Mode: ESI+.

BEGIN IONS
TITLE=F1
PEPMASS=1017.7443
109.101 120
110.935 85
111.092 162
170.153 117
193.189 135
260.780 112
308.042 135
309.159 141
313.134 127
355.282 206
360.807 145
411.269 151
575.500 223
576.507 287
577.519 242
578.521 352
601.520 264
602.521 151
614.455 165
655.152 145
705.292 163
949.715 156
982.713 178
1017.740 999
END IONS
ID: Small ions: 111.092 C6H11N2+, 109.101 C8H13+. It comes off at 482 s. Collision energy 35.

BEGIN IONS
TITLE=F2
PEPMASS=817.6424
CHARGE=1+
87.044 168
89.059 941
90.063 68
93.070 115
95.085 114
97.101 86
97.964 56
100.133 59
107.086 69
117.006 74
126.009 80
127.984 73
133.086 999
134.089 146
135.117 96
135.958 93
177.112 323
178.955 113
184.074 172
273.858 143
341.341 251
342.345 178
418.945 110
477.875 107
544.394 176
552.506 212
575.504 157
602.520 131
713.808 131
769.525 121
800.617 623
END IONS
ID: Mass differences fit NH3 to 800.617. Small ions: 93.070 C7H9+, 89.059 C4H9O2+, 87.044 C4H7O2+. Often a marker: 89.059 (polyethylene glycol unit); isomers are possible. It comes off at 485 s. Collision energy 35.

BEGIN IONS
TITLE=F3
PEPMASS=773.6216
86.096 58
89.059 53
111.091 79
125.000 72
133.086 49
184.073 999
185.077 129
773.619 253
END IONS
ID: Small ions: 111.091 C6H11N2+, 89.059 C4H9O2+, 86.096 C5H12N+. It comes off at 488 s. Collision energy 35.

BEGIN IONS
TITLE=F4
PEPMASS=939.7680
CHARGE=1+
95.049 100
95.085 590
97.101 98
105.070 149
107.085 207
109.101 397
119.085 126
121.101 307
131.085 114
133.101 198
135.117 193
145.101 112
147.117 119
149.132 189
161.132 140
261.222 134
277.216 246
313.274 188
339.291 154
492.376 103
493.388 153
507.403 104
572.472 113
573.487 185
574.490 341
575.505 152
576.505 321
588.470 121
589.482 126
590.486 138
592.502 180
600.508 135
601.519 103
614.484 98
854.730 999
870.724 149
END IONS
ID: Small ions: 109.101 C8H13+, 107.085 C8H11+, 95.085 C7H11+. It comes off at 490 s. Collision energy 35.

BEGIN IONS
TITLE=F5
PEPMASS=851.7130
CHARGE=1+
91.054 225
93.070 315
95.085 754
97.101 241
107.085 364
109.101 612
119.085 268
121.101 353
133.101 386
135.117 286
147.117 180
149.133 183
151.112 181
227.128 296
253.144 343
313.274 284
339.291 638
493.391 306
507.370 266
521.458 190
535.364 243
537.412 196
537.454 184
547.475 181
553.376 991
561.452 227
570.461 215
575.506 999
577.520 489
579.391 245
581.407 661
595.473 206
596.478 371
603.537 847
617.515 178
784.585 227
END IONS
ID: Tentative composition C55H95O6+. It comes off at 491 s. Collision energy 35.

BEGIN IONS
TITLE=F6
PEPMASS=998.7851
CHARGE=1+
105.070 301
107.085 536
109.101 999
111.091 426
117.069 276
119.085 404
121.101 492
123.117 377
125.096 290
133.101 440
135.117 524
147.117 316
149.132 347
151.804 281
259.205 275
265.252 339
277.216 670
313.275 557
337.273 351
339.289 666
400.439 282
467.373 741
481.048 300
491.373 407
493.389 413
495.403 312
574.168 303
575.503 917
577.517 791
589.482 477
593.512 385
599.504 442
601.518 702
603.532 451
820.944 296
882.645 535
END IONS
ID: Small ions: 111.091 C6H11N2+, 109.101 C8H13+, 107.085 C8H11+. It comes off at 492 s. Collision energy 35.

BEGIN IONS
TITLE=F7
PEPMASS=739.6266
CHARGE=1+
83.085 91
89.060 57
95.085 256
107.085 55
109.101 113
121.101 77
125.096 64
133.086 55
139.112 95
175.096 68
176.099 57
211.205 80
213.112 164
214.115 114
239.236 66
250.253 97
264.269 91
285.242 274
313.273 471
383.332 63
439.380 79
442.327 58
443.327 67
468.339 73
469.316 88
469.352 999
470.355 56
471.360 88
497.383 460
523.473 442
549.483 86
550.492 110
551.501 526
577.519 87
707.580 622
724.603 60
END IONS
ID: Tentative composition C44H84NO7+. What was isolated is the M+1 isotope of that ion. It comes off at 492 s. Collision energy 35.

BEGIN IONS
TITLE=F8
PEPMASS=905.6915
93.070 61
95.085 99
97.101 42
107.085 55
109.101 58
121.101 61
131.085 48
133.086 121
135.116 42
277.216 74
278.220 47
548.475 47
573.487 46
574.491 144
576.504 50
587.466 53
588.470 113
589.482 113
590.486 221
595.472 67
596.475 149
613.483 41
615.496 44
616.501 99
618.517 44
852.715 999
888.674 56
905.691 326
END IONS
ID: Small ions: 109.101 C8H13+, 95.085 C7H11+, 93.070 C7H9+. It comes off at 494 s. Collision energy 35.

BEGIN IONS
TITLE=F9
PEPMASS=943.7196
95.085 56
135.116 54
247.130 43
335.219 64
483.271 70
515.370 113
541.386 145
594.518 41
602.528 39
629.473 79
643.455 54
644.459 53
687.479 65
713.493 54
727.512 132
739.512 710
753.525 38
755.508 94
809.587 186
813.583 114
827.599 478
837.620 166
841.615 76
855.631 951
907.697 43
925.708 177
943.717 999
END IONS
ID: Mass differences fit H2O to 925.708. Small ions: 95.085 C7H11+. It comes off at 495 s. Collision energy 35.

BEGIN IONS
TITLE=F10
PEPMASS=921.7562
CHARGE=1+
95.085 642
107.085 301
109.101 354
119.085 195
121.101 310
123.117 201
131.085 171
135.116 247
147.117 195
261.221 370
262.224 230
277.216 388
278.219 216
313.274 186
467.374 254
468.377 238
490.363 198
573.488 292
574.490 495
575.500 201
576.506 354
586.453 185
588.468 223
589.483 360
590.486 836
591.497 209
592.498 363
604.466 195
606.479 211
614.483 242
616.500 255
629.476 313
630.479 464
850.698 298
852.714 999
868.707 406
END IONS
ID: Tentative composition C55H102NO9+. What was isolated is the M+1 isotope of that ion. It comes off at 496 s. Collision energy 35.

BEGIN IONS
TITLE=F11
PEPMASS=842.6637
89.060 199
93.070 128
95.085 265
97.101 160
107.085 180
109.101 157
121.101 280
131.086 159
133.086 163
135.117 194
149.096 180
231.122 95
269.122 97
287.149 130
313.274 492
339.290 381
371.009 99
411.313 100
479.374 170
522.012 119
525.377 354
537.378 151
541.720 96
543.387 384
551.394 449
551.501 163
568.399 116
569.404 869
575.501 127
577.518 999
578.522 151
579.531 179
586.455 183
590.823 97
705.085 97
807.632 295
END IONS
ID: Small ions: 107.085 C8H11+, 95.085 C7H11+, 89.060 C4H9O2+. Often a marker: 89.060 (polyethylene glycol unit); isomers are possible. It comes off at 497 s. Collision energy 35.

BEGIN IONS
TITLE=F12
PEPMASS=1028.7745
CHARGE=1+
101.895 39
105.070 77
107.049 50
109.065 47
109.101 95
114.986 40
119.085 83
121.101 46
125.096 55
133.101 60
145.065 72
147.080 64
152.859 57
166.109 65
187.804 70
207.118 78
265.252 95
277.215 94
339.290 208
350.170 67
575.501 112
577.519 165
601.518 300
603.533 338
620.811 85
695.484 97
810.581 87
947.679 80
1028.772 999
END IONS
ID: Small ions: 119.085 C9H11+, 109.101 C8H13+, 105.070 C8H9+. It comes off at 498 s. Collision energy 35.

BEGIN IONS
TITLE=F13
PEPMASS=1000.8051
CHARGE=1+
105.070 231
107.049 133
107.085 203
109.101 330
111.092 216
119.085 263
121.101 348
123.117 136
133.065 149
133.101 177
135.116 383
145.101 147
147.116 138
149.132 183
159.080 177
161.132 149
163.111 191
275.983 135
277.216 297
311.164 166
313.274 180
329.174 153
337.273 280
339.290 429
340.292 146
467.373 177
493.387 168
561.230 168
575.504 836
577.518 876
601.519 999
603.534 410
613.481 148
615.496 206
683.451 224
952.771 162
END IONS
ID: Tentative composition C63H108NaO7+. What was isolated is the M+1 isotope of that ion. It comes off at 501 s. Collision energy 35.

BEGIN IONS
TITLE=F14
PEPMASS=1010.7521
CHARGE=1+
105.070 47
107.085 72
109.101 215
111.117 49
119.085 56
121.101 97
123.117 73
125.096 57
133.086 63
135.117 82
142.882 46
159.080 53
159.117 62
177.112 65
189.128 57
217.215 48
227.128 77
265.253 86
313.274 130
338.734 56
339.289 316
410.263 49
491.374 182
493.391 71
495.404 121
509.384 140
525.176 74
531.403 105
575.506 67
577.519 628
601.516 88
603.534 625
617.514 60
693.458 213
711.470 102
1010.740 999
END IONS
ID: Small ions: 123.117 C9H15+, 109.101 C8H13+, 107.085 C8H11+. It comes off at 504 s. Collision energy 35.

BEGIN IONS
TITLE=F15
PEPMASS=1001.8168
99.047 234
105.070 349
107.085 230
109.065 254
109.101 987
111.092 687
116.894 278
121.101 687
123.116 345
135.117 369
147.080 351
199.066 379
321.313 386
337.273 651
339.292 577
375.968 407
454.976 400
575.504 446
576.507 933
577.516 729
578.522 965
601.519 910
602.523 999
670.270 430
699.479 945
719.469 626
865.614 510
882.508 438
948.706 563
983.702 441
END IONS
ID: Small ions: 111.092 C6H11N2+, 109.101 C8H13+, 105.070 C8H9+. It comes off at 506 s. Collision energy 35.

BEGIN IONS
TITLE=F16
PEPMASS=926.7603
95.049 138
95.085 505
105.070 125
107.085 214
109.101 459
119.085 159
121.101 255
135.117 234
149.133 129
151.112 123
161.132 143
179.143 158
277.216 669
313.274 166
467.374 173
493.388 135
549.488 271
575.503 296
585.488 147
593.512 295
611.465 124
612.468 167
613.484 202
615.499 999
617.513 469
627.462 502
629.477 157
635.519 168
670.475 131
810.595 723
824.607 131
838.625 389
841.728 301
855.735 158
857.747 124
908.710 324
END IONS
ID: Small ions: 109.101 C8H13+, 107.085 C8H11+, 95.085 C7H11+. It comes off at 509 s. Collision energy 35.

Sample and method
Organism or sample type: Homo sapiens
Mass spectrometer: Obitrap ID-X Tribrid
Time: 872 days post-mortem
Clinical group: deceased body donor
Method: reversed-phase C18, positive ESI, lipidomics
Material: tibial bone
Decomposition stage: Skeletonised
Data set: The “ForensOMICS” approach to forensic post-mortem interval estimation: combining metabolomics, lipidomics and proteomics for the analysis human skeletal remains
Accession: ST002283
